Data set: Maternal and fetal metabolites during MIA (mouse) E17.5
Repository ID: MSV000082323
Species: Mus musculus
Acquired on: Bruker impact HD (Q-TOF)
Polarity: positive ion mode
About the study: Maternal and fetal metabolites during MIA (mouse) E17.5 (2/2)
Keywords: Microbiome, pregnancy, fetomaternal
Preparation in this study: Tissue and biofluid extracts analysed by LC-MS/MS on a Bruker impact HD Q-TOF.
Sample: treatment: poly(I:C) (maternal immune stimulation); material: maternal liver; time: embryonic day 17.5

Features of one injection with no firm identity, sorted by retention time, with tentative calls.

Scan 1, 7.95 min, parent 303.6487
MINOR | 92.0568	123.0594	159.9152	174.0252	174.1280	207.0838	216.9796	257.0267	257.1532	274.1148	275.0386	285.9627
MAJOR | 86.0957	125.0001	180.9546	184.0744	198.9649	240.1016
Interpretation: Fragments with one fitting formula: 86.0957 C5H12N+.

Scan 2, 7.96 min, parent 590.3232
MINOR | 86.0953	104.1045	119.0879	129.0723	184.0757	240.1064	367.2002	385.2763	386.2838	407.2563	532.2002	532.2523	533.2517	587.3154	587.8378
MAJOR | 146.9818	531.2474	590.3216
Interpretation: Tentatively the lipid LPC 22:6 (C30H50NO7P, [M+Na]+). (p = 0.63).
Peak assignments: 86.0953: C5H12N+; 146.9818: C2H5NaO4P+; 184.0757: C12H10NO+; 367.2002: C18H33NaO4P+; 385.2763: C25H37O3+; 531.2474: C27H41NaO7P+ (loss of C3H9N); 590.3216: C30H50NNaO7P+ precursor

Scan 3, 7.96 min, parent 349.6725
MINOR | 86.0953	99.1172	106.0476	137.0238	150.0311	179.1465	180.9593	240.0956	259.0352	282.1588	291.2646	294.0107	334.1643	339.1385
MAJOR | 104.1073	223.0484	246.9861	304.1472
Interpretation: Fragments with one fitting formula: 104.1073 C5H14NO+, 99.1172 C7H15+, 86.0953 C5H12N+. Commonly read as 104.1073 (choline), though other structures fit.

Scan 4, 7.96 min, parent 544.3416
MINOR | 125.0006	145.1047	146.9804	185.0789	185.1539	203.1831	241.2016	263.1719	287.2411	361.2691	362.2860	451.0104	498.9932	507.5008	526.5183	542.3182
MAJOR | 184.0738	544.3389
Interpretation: Tentatively the lipid LPC 20:4 (C28H50NO7P, [M+H]+). (p = 0.58).
Peak assignments: 125.0006: C2H6O4P+; 184.0738: C5H15NO4P+; 185.1539: C11H21O2+; 362.2860: C26H36N+; 544.3389: C28H51NO7P+ precursor

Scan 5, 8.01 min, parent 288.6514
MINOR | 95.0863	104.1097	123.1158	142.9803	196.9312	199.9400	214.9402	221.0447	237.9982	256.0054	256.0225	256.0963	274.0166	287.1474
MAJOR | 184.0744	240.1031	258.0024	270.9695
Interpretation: No confident match or formula.

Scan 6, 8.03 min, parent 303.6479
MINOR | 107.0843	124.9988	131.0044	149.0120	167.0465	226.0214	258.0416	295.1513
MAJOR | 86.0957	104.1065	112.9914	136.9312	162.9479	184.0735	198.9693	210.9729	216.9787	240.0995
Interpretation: Fragments with one fitting formula: 86.0957 C5H12N+.

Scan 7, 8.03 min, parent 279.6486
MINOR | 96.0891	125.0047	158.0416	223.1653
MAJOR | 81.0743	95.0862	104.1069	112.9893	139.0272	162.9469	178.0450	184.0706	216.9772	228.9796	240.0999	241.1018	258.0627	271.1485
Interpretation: Unknown.

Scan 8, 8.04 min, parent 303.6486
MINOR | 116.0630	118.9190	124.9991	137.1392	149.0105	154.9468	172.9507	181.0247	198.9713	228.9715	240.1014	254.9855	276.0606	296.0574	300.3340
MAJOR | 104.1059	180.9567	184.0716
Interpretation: Unassigned.

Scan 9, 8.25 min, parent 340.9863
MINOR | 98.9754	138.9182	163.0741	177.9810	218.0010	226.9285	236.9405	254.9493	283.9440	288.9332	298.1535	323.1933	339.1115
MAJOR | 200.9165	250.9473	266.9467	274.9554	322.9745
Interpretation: Mass differences fit H2O to 322.9745.

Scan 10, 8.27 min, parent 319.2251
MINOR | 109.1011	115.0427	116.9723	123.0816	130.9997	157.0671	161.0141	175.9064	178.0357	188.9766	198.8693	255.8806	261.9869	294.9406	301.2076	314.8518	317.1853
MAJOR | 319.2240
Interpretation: The ion is C18H32NaO3+. Another ion of the same compound would help confirm this.

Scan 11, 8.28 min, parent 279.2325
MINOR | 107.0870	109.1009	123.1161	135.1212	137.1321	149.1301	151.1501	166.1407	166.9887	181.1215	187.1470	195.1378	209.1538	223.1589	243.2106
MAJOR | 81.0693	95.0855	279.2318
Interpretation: The ion is C18H31O2+. Class: Fatty Acyls. (p = 1.00).
Peak assignments: 81.0693: C6H9+; 95.0855: C7H11+; 107.0870: C8H11+; 109.1009: C8H13+; 123.1161: C9H15+; 137.1321: C10H17+; 181.1215: C11H17O2+ (loss of C7H14); 195.1378: C12H19O2+ (loss of C6H12); 209.1538: C13H21O2+ (loss of C5H10); 243.2106: C18H27+ (loss of 2 H2O); 279.2318: C18H31O2+ precursor

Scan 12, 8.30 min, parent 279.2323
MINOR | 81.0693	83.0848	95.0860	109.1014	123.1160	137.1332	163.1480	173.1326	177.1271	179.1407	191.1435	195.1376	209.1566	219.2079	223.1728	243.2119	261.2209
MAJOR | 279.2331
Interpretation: The ion is C18H31O2+. Class: Fatty Acyls. (p = 1.00).
Peak assignments: 81.0693: C6H9+; 83.0848: C6H11+; 95.0860: C7H11+; 109.1014: C8H13+; 123.1160: C9H15+; 137.1332: C10H17+; 163.1480: C12H19+; 177.1271: C12H17O+; 191.1435: C13H19O+ (loss of C5H12O); 195.1376: C12H19O2+ (loss of C6H12); 243.2119: C18H27+ (loss of 2 H2O); 261.2209: C18H29O+ (loss of H2O); 279.2331: C18H31O2+ precursor

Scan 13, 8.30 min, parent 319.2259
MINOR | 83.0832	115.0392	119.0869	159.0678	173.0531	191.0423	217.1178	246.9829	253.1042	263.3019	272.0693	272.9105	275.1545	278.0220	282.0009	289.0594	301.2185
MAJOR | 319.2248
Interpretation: Tentative composition C18H32NaO3+. Another ion of the same compound would help confirm this.

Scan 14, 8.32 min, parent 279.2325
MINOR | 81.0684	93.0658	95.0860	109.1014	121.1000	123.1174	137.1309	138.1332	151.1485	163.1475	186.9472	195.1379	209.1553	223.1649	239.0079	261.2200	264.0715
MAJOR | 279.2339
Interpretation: The ion is C18H31O2+.

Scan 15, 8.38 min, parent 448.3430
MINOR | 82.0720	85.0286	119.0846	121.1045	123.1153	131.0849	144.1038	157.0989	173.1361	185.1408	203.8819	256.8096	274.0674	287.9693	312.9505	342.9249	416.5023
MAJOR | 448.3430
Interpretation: Tentative composition C27H46NO4+.

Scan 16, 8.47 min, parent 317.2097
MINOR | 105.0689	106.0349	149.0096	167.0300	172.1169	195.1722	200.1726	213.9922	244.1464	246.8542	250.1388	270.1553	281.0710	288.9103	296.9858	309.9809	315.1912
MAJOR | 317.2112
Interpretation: The ion is C18H30NaO3+. Another ion of the same compound would help confirm this.

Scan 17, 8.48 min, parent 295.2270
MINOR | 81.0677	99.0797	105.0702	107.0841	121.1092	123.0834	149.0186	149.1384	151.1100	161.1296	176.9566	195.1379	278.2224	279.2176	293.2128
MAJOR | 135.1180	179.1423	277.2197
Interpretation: The ion is C18H31O3+.

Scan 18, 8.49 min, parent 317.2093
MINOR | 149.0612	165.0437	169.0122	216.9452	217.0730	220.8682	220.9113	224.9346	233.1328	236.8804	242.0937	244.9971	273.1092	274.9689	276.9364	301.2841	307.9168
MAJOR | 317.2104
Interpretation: The ion is C18H30NaO3+. Another ion of the same compound would help confirm this.

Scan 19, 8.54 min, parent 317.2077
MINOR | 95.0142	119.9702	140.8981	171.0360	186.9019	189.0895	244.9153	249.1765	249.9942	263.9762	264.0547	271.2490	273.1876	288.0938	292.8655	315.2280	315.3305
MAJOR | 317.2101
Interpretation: The ion is C18H30NaO3+. Another ion of the same compound would help confirm this.

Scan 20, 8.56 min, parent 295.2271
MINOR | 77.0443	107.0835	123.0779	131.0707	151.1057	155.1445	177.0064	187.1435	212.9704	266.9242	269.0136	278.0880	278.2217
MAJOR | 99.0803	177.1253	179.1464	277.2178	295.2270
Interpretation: The ion is C18H31O3+.

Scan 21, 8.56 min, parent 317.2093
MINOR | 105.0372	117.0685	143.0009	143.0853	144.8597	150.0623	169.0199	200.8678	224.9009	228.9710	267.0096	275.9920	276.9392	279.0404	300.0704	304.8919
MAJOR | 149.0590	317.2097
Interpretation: The ion is C18H30NaO3+. Another ion of the same compound would help confirm this.

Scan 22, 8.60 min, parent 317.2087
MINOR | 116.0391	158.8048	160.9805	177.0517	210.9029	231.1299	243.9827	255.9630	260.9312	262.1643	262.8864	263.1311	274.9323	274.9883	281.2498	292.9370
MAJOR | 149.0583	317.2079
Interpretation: The ion is C18H30NaO3+. Another ion of the same compound would help confirm this.

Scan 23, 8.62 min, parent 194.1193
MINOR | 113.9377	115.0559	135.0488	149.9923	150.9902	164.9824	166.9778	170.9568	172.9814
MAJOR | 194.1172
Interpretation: Tentative composition C11H16NO2+. This scan alone may not settle the call.

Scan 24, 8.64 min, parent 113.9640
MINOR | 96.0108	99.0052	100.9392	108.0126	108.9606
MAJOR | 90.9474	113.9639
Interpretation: Likely inorganic or metal-containing ion. (p = 0.80)

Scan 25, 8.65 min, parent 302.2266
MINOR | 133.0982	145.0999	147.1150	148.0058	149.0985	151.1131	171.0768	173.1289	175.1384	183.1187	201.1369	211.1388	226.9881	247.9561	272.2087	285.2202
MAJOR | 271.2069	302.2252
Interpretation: No annotation.
